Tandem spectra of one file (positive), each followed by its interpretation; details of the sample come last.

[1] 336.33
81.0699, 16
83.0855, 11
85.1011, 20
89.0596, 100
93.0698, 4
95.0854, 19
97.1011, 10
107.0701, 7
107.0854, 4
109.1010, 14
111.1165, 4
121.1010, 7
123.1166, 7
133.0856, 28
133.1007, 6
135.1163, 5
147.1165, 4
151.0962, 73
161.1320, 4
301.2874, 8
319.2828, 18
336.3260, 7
Low-mass fragments fit 135.1163 C10H15+, 123.1166 C9H15+, 121.1010 C9H13+, 109.1010 C8H13+, 107.0701 C4H11O3+, 97.1011 C7H13+, 95.0854 C7H11+, 89.0596 C4H9O2+, 85.1011 C6H13+, 83.0855 C6H11+, 81.0699 C6H9+. No formula scored well. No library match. RT 655 s.

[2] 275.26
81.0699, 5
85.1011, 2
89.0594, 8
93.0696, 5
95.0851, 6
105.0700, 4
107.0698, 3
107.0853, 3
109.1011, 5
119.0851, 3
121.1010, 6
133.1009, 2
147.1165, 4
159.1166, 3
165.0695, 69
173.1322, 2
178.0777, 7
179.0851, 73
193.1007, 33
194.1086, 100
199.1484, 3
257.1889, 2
No formula scored well. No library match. RT 655 s.

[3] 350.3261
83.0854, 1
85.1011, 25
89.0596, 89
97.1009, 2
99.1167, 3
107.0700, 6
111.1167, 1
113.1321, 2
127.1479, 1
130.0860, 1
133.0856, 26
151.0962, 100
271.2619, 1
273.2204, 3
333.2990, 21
Low-mass fragments fit 151.0962 C6H15O4+, 107.0700 C4H11O3+, 89.0596 C4H9O2+, 85.1011 C6H13+. No formula scored well. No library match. RT 658 s.

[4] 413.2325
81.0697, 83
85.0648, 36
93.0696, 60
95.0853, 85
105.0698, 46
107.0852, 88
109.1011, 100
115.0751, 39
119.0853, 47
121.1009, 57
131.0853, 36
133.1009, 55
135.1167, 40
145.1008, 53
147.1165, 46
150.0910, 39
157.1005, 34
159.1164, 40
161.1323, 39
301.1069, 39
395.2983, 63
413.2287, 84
Low-mass fragments fit 161.1323 C12H17+, 159.1164 C12H15+, 157.1005 C12H13+, 150.0910 C9H12NO+, 147.1165 C11H15+, 135.1167 C10H15+, 131.0853 C10H11+, 121.1009 C9H13+, 119.0853 C9H11+, 115.0751 C6H11O2+, 109.1011 C8H13+, 107.0852 C8H11+, 105.0698 C8H9+, 95.0853 C7H11+, 93.0696 C7H9+, 85.0648 C5H9O+, 81.0697 C6H9+. No formula scored well. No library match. RT 659 s.

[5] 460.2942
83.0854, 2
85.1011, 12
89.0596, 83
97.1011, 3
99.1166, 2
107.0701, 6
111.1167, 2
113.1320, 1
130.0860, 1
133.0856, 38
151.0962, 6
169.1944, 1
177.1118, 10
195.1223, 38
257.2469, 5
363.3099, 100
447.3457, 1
Low-mass fragments fit 151.0962 C6H15O4+, 107.0701 C4H11O3+, 89.0596 C4H9O2+, 85.1011 C6H13+. No formula scored well. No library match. RT 661 s.

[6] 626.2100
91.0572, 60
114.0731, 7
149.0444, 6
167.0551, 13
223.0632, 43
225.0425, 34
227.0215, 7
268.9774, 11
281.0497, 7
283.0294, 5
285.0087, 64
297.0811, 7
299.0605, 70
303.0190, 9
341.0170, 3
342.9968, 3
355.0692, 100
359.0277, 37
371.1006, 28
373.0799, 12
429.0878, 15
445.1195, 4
Likely siloxane background ion. RT 661 s.

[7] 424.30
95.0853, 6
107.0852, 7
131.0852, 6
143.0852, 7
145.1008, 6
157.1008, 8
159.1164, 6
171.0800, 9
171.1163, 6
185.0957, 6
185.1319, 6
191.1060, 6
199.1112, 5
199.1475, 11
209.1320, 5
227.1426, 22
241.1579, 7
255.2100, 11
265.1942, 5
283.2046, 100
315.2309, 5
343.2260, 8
Low-mass fragments fit 171.1163 C13H15+, 159.1164 C12H15+, 157.1008 C12H13+, 143.0852 C11H11+, 131.0852 C10H11+, 107.0852 C8H11+, 95.0853 C7H11+. No formula scored well. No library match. RT 662 s.

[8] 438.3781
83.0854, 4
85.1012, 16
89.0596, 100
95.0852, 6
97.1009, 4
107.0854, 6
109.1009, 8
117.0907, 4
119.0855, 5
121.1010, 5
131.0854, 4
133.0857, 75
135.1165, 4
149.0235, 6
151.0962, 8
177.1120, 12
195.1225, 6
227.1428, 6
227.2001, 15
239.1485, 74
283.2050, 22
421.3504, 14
Low-mass fragments fit 151.0962 C6H15O4+, 109.1009 C8H13+, 107.0854 C8H11+, 95.0852 C7H11+, 89.0596 C4H9O2+, 85.1012 C6H13+. No formula scored well. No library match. RT 663 s.
